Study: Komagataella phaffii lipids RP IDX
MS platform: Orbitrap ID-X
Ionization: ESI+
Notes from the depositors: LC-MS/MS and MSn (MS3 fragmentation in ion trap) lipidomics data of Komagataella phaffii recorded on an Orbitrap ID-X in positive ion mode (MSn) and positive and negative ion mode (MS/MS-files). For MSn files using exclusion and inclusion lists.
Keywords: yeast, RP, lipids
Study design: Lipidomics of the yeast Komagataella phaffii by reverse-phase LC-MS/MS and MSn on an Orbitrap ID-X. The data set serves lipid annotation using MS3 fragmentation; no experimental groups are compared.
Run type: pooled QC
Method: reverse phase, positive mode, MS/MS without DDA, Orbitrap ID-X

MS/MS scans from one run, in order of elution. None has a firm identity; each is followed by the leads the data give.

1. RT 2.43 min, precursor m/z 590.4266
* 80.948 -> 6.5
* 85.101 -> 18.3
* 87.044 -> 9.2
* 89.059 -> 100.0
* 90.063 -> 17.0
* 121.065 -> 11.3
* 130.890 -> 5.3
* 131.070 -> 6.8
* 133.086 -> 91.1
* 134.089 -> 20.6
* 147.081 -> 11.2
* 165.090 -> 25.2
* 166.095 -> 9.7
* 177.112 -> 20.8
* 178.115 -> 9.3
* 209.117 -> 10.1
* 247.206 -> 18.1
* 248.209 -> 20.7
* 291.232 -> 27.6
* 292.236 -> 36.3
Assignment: Tentatively CCCCCCCCCc1ccc(OCCOCCOCCOCCOCCOCCOCCOCCO)cc1 or a related isomer (C31H56O9, [M+NH4]+). Class: Phenol ethers. Estimated probability 0.52.
Fragment ions: 291.232 = C19H31O2+ | 247.206 = C17H27O+ | 209.117 = C12H17O3+ | 165.090 = C10H13O2+ | 131.070 = C6H11O3+ | 121.065 = C8H9O+ | 87.044 = C4H7O2+ | 85.101 = C6H13+
Structure candidates for C31H56O9 [M+NH4]+, most likely first: CCCCCCCCCc1ccc(OCCOCCOCCOCCOCCOCCOCCOCCO)cc1 (42%) | CCCCCCC(C)(C)c1ccc(OCCOCCOCCOCCOCCOCCOCCOCCO)cc1 (7%) | CCC(C)CCC(CC)c1ccc(OCCOCCOCCOCCOCCOCCOCCOCCO)cc1 (3%) | other (48%)

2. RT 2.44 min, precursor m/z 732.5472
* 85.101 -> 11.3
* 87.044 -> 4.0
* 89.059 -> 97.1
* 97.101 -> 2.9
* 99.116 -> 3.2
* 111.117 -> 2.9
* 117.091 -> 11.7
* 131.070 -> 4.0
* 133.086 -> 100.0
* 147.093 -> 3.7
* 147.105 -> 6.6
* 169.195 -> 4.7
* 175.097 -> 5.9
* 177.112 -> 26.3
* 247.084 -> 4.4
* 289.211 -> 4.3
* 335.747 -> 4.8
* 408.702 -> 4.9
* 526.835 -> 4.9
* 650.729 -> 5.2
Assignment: Tentatively CCCCCCCCCCCCOCCOCCOCCOCCOCCOCCOCCOCCOCCOCCOCCOCCO or a related isomer (C36H74O13, [M+NH4]+). Class: Organooxygen compounds. Estimated probability 0.53.
Fragment ions: 177.112 = C8H17O4+ | 175.097 = C8H15O4+ | 169.195 = C12H25+ | 133.086 = C6H13O3+ | 131.070 = C6H11O3+ | 117.091 = C6H13O2+ | 89.059 = C4H9O2+ | 87.044 = C4H7O2+ | 85.101 = C6H13+
Structure candidates for C36H74O13 [M+NH4]+, most likely first: CCCCCCCCCCCCOCCOCCOCCOCCOCCOCCOCCOCCOCCOCCOCCOCCO (53%) | other (47%)

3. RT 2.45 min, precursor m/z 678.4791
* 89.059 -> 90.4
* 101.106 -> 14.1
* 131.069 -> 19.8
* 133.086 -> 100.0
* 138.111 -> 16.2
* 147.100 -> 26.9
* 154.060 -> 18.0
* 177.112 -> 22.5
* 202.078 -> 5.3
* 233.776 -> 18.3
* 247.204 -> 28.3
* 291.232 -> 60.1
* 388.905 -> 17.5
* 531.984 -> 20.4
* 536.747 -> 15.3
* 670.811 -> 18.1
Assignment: Ion C35H68NO11+, likely [M+NH4]+ of C35H64O11; structure open. Estimated probability 0.82.
Fragment ions: 291.232 = C19H31O2+ | 247.204 = C17H27O+ | 177.112 = C8H17O4+ | 133.086 = C6H13O3+ | 131.069 = C6H11O3+ | 89.059 = C4H9O2+
Structure candidates for C35H64O11 [M+NH4]+, most likely first: CCCCCCCCCc1ccc(OCCOCCOCCOCCOCCOCCOCCOCCOCCOCCO)cc1 (46%) | CCCCCCCCCc1ccccc1OCCOCCOCCOCCOCCOCCOCCOCCOCCOCCO (4%) | other (50%)

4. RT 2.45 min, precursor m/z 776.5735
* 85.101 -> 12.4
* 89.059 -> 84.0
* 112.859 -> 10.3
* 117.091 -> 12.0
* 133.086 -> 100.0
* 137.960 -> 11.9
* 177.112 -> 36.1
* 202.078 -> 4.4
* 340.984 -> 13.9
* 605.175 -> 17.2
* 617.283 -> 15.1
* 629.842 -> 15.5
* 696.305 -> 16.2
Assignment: Tentative composition C38H82NO14+. Estimated probability 0.59.
Fragment ions: 177.112 = C8H17O4+ | 133.086 = C6H13O3+ | 117.091 = C6H13O2+ | 89.059 = C4H9O2+ | 85.101 = C6H13+
Structure candidates for C38H78O14 [M+NH4]+, most likely first: CCCCCCCCCCCCOCCOCCOCCOCCOCCOCCOCCOCCOCCOCCOCCOCCOCCO (46%) | other (54%)

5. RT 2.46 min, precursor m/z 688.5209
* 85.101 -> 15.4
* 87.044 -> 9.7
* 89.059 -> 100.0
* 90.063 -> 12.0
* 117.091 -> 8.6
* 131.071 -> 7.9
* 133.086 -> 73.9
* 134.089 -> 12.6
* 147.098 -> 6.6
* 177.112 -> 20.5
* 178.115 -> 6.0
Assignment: Ion C34H74NO12+, likely [M+NH4]+ of C34H70O12; structure open. Class: Organooxygen compounds. Estimated probability 0.85.
Fragment ions: 177.112 = C8H17O4+ | 133.086 = C6H13O3+ | 131.071 = C6H11O3+ | 117.091 = C6H13O2+ | 89.059 = C4H9O2+ | 87.044 = C4H7O2+ | 85.101 = C6H13+
Structure candidates for C34H70O12 [M+NH4]+, most likely first: CCCCCCCCCCCCOCCOCCOCCOCCOCCOCCOCCOCCOCCOCCOCCO (36%) | CCCCCCCCCCC(C)OCCOCCOCCOCCOCCOCCOCCOCCOCCOCCOCCO (in silico) (4%) | other (60%)

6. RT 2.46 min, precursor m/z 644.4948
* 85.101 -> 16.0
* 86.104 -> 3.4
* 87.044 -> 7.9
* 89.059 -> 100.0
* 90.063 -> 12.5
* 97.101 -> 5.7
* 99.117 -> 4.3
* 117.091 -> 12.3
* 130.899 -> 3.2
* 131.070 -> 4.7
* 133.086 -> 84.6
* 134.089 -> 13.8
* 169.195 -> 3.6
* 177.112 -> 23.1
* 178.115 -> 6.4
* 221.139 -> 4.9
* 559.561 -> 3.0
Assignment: Ion C32H70NO11+, likely [M+NH4]+ of C32H66O11; structure open. Class: Organooxygen compounds. Estimated probability 0.86.
Fragment ions: 221.139 = C10H21O5+ | 177.112 = C8H17O4+ | 133.086 = C6H13O3+ | 131.070 = C6H11O3+ | 117.091 = C6H13O2+ | 99.117 = C7H15+ | 97.101 = C7H13+ | 89.059 = C4H9O2+ | 87.044 = C4H7O2+ | 85.101 = C6H13+
Structure candidates for C32H66O11 [M+NH4]+, most likely first: CCCCCCCCCCCCOCCOCCOCCOCCOCCOCCOCCOCCOCCOCCO (37%) | CC(C)CC(C)CC(CC(C)C)OCCOCCOCCOCCOCCOCCOCCOCCOCCOCCO (6%) | CCCCCCCCCCC(C)OCCOCCOCCOCCOCCOCCOCCOCCOCCOCCO (in silico) (4%) | other (53%)

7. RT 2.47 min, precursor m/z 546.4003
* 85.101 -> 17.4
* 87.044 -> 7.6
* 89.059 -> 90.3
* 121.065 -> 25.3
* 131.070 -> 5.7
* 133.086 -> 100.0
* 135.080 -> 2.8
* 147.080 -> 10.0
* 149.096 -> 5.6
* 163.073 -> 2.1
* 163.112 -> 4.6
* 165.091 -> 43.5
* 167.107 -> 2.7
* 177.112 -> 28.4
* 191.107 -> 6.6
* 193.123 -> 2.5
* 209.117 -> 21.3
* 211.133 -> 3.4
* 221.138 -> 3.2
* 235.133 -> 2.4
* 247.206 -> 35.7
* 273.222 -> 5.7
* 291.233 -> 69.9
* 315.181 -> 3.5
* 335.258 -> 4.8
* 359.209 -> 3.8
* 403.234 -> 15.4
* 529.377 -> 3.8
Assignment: Tentatively CCCCCCCCCc1ccc(OCCOCCOCCOCCOCCOCCOCCO)cc1 or a related isomer (C29H52O8, [M+NH4]+). Class: Benzene and substituted derivatives. Estimated probability 0.52.
Fragment ions: 247.206 = C17H27O+ | 209.117 = C12H17O3+ | 191.107 = C12H15O2+ | 165.091 = C10H13O2+ | 163.112 = C11H15O+ | 149.096 = C10H13O+ | 147.080 = C10H11O+ | 131.070 = C6H11O3+ | 121.065 = C8H9O+ | 87.044 = C4H7O2+ | 85.101 = C6H13+
Structure candidates for C29H52O8 [M+NH4]+, most likely first: CCCCCCCCCc1ccc(OCCOCCOCCOCCOCCOCCOCCO)cc1 (22%) | CCCCCCC(C)(C)c1ccc(OCCOCCOCCOCCOCCOCCOCCO)cc1 (18%) | other (60%)

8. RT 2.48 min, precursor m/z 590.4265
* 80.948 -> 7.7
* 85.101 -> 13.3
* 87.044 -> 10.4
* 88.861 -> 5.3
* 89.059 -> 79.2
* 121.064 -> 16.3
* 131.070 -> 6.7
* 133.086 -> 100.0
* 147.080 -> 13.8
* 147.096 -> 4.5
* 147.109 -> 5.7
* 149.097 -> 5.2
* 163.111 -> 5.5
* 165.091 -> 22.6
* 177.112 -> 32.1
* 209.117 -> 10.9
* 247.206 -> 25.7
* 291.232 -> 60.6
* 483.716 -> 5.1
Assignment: Tentatively CCCCCCCCCc1ccc(OCCOCCOCCOCCOCCOCCOCCOCCO)cc1 or a related isomer (C31H56O9, [M+NH4]+). Class: Phenol ethers. Estimated probability 0.52.
Fragment ions: 291.232 = C19H31O2+ | 247.206 = C17H27O+ | 209.117 = C12H17O3+ | 165.091 = C10H13O2+ | 163.111 = C11H15O+ | 147.080 = C10H11O+ | 131.070 = C6H11O3+ | 121.064 = C8H9O+ | 87.044 = C4H7O2+ | 85.101 = C6H13+
Structure candidates for C31H56O9 [M+NH4]+, most likely first: CCCCCCCCCc1ccc(OCCOCCOCCOCCOCCOCCOCCOCCO)cc1 (30%) | CCCCCCC(C)(C)c1ccc(OCCOCCOCCOCCOCCOCCOCCOCCO)cc1 (20%) | other (50%)

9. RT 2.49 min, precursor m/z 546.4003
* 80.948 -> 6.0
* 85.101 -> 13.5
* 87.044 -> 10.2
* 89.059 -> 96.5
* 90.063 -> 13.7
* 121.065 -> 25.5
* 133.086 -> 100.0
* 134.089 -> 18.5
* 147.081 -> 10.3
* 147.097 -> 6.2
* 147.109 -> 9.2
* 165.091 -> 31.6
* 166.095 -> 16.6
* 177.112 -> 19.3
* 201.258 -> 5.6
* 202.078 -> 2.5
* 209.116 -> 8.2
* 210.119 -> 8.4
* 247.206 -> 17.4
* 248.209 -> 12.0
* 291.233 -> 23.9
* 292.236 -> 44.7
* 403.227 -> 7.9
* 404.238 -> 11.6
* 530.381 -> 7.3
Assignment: Tentatively CCCCCCCCCc1ccc(OCCOCCOCCOCCOCCOCCOCCO)cc1 or a related isomer (C29H52O8, [M+NH4]+). Class: Benzene and substituted derivatives. Estimated probability 0.52.
Fragment ions: 247.206 = C17H27O+ | 209.116 = C12H17O3+ | 165.091 = C10H13O2+ | 147.081 = C10H11O+ | 121.065 = C8H9O+ | 87.044 = C4H7O2+ | 85.101 = C6H13+
Structure candidates for C29H52O8 [M+NH4]+, most likely first: CCCCCCCCCc1ccc(OCCOCCOCCOCCOCCOCCOCCO)cc1 (22%) | CCCCCCC(C)(C)c1ccc(OCCOCCOCCOCCOCCOCCOCCO)cc1 (18%) | other (60%)

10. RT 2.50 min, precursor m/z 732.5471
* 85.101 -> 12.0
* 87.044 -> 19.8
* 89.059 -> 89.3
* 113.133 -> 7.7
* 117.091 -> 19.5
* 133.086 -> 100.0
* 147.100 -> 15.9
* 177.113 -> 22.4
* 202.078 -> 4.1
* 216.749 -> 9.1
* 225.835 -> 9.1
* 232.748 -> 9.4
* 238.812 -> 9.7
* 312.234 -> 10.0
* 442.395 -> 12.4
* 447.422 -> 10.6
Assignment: Tentatively CCCCCCCCCCCCOCCOCCOCCOCCOCCOCCOCCOCCOCCOCCOCCOCCO or a related isomer (C36H74O13, [M+NH4]+). Class: Organooxygen compounds. Estimated probability 0.51.
Fragment ions: 177.113 = C8H17O4+ | 133.086 = C6H13O3+ | 117.091 = C6H13O2+ | 113.133 = C8H17+ | 89.059 = C4H9O2+ | 87.044 = C4H7O2+ | 85.101 = C6H13+
Structure candidates for C36H74O13 [M+NH4]+, most likely first: CCCCCCCCCCCCOCCOCCOCCOCCOCCOCCOCCOCCOCCOCCOCCOCCO (51%) | other (49%)

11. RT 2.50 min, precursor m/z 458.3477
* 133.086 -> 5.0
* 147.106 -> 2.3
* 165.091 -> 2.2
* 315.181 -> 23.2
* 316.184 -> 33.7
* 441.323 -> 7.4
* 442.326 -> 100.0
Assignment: Composition C25H48NO6+; not identified further. This scan alone may not settle the call.

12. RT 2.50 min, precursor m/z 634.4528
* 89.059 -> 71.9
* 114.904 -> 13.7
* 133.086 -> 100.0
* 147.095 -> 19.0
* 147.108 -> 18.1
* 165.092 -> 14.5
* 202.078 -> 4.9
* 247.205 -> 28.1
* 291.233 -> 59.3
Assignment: [M+NH4]+ of C33H60O10; best candidate, uncertain: Nonoxynol-9, CCCCCCCCCc1ccc(OCCOCCOCCOCCOCCOCCOCCOCCOCCO)cc1. Estimated probability 0.68.
Fragment ions: 247.205 = C17H27O+ | 133.086 = C6H13O3+ | 89.059 = C4H9O2+
Structure candidates for C33H60O10 [M+NH4]+, most likely first: Nonoxynol-9, CCCCCCCCCc1ccc(OCCOCCOCCOCCOCCOCCOCCOCCOCCO)cc1 (68%) | CCC(C)CC(C)(CC)c1ccc(OCCOCCOCCOCCOCCOCCOCCOCCOCCO)cc1 (3%) | other (29%)

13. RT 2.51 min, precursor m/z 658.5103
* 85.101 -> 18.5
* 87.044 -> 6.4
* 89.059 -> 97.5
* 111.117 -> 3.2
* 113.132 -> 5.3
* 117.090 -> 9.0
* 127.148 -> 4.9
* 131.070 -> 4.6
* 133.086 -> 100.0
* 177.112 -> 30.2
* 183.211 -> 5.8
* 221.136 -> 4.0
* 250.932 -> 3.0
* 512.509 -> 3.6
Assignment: Ion C33H72NO11+, likely [M+NH4]+ of C33H68O11; structure open. Class: Organooxygen compounds. Estimated probability 0.76.
Fragment ions: 183.211 = C13H27+ | 177.112 = C8H17O4+ | 133.086 = C6H13O3+ | 131.070 = C6H11O3+ | 127.148 = C9H19+ | 117.090 = C6H13O2+ | 113.132 = C8H17+ | 89.059 = C4H9O2+ | 87.044 = C4H7O2+ | 85.101 = C6H13+
Structure candidates for C33H68O11 [M+NH4]+, most likely first: C13-Alcohol-10-ethoxylate, CCCCCCCCCCCCCOCCOCCOCCOCCOCCOCCOCCOCCOCCOCCO (23%) | CCCCCCCCCCCC(C)OCCOCCOCCOCCOCCOCCOCCOCCOCCOCCO (20%) | CC(C)CCCCCCCCCCOCCOCCOCCOCCOCCOCCOCCOCCOCCOCCO (5%) | other (52%)

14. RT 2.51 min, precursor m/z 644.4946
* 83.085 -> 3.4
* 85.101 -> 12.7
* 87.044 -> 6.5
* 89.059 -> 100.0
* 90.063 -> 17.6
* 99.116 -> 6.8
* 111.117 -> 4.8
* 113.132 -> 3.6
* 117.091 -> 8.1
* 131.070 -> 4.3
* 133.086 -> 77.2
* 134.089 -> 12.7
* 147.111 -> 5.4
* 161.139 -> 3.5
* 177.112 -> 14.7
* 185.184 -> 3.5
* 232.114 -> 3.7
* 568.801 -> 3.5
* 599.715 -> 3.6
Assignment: Ion C32H70NO11+, likely [M+NH4]+ of C32H66O11; structure open. Class: Organooxygen compounds. Estimated probability 0.85.
Fragment ions: 177.112 = C8H17O4+ | 133.086 = C6H13O3+ | 131.070 = C6H11O3+ | 117.091 = C6H13O2+ | 111.117 = C8H15+ | 99.116 = C7H15+ | 89.059 = C4H9O2+ | 87.044 = C4H7O2+ | 85.101 = C6H13+
Structure candidates for C32H66O11 [M+NH4]+, most likely first: CCCCCCCCCCCCOCCOCCOCCOCCOCCOCCOCCOCCOCCOCCO (37%) | CC(C)CC(C)CC(CC(C)C)OCCOCCOCCOCCOCCOCCOCCOCCOCCOCCO (6%) | CCCCCCCCCCC(C)OCCOCCOCCOCCOCCOCCOCCOCCOCCOCCO (in silico) (4%) | other (53%)

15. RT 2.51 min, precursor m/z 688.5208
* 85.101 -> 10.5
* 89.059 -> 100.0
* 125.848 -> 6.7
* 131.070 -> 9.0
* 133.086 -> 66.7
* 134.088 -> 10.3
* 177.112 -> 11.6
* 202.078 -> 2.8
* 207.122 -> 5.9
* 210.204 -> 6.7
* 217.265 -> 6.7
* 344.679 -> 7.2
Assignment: Tentatively CCCCCCCCCCCCOCCOCCOCCOCCOCCOCCOCCOCCOCCOCCOCCO or a related isomer (C34H70O12, [M+NH4]+). Class: Organooxygen compounds. Estimated probability 0.57.
Fragment ions: 207.122 = C9H19O5+ | 177.112 = C8H17O4+ | 133.086 = C6H13O3+ | 131.070 = C6H11O3+ | 89.059 = C4H9O2+ | 85.101 = C6H13+
Structure candidates for C34H70O12 [M+NH4]+, most likely first: CCCCCCCCCCCCOCCOCCOCCOCCOCCOCCOCCOCCOCCOCCOCCO (57%) | other (43%)

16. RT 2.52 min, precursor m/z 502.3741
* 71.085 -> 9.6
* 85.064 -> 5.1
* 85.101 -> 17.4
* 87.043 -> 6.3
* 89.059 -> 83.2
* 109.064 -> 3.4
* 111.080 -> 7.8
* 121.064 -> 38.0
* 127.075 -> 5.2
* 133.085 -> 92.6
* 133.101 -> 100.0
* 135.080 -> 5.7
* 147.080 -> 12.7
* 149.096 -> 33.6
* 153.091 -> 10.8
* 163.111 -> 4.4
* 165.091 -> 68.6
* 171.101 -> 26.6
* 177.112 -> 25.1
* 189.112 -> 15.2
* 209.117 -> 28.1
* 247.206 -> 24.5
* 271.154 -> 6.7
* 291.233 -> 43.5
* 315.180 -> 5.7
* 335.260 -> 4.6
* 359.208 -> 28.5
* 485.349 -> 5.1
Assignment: Tentatively CCCCCCCCCc1ccc(OCCOCCOCCOCCOCCOCCO)cc1 or a related isomer (C27H48O7, [M+NH4]+). Estimated probability 0.52.
Fragment ions: 315.180 = C16H27O6+ loss of C11H25NO | 271.154 = C14H23O5+ | 247.206 = C17H27O+ | 209.117 = C12H17O3+ | 189.112 = C9H17O4+ | 171.101 = C9H15O3+ | 165.091 = C10H13O2+ | 163.111 = C11H15O+ | 153.091 = C9H13O2+ | 149.096 = C10H13O+ | 147.080 = C10H11O+ | 135.080 = C9H11O+ | 133.101 = C10H13+ | 127.075 = C7H11O2+ | 121.064 = C8H9O+ | 111.080 = C7H11O+ | 87.043 = C4H7O2+ | 85.101 = C6H13+ | 85.064 = C5H9O+ | 71.085 = C5H11+
Structure candidates for C27H48O7 [M+NH4]+, most likely first: CCCCCCCCCc1ccc(OCCOCCOCCOCCOCCOCCO)cc1 (32%) | CCCCCCC(C)(C)c1ccc(OCCOCCOCCOCCOCCOCCO)cc1 (8%) | CCCCCCCCCc1ccccc1OCCOCCOCCOCCOCCOCCO (6%) | CCC(C)(C)CC(C)(C)c1ccc(OCCOCCOCCOCCOCCOCCO)cc1 (in silico) (3%) | other (51%)

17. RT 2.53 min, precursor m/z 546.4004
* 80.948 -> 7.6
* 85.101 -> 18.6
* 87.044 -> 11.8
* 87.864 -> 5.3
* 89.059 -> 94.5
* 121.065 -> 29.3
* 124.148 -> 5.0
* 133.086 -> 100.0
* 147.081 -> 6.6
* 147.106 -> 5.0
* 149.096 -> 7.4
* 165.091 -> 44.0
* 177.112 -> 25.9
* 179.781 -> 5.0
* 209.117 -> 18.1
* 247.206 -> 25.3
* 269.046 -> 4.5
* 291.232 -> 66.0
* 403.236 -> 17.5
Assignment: Tentatively CCCCCCCCCc1ccc(OCCOCCOCCOCCOCCOCCOCCO)cc1 or a related isomer (C29H52O8, [M+NH4]+). Class: Benzene and substituted derivatives. Estimated probability 0.52.
Fragment ions: 209.117 = C12H17O3+ | 165.091 = C10H13O2+ | 149.096 = C10H13O+ | 147.081 = C10H11O+ | 121.065 = C8H9O+ | 87.044 = C4H7O2+ | 85.101 = C6H13+
Structure candidates for C29H52O8 [M+NH4]+, most likely first: CCCCCCCCCc1ccc(OCCOCCOCCOCCOCCOCCOCCO)cc1 (22%) | CCCCCCC(C)(C)c1ccc(OCCOCCOCCOCCOCCOCCOCCO)cc1 (18%) | other (60%)

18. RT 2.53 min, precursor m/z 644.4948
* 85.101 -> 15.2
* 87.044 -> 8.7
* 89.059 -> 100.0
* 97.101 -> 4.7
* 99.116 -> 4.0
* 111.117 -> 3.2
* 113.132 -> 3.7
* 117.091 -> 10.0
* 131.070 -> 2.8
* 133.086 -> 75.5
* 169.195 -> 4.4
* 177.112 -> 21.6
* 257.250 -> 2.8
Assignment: Tentatively CCCCCCCCCCCCOCCOCCOCCOCCOCCOCCOCCOCCOCCOCCO or a related isomer (C32H66O11, [M+NH4]+). Class: Organooxygen compounds. Estimated probability 0.67.
Fragment ions: 177.112 = C8H17O4+ | 169.195 = C12H25+ | 133.086 = C6H13O3+ | 117.091 = C6H13O2+ | 99.116 = C7H15+ | 97.101 = C7H13+ | 89.059 = C4H9O2+ | 87.044 = C4H7O2+ | 85.101 = C6H13+
Structure candidates for C32H66O11 [M+NH4]+, most likely first: CCCCCCCCCCCCOCCOCCOCCOCCOCCOCCOCCOCCOCCOCCO (67%) | CC(C)CC(C)CC(CC(C)C)OCCOCCOCCOCCOCCOCCOCCOCCOCCOCCO (3%) | other (30%)

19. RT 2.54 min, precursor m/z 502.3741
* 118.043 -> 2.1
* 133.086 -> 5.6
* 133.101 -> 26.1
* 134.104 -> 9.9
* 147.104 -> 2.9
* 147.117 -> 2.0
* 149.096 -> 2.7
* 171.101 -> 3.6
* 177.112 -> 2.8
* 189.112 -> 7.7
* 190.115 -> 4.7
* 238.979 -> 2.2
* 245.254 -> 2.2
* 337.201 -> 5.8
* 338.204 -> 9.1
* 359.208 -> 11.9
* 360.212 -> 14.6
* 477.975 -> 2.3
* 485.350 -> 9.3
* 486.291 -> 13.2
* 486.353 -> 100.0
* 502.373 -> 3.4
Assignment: Ion C27H52NO7+, likely [M+NH4]+ of C27H48O7; structure open. This scan alone may not settle the call. Estimated probability 0.92.
Fragment ions: 502.373 = C27H52NO7+ (precursor) | 189.112 = C9H17O4+ | 133.101 = C10H13+
Structure candidates for C27H48O7 [M+NH4]+, most likely first: CCCCCCC(C)(C)c1ccc(OCCOCCOCCOCCOCCOCCO)cc1 (7%) | CCCCCCCCCc1ccc(OCCOCCOCCOCCOCCOCCO)cc1 (5%) | other (88%)
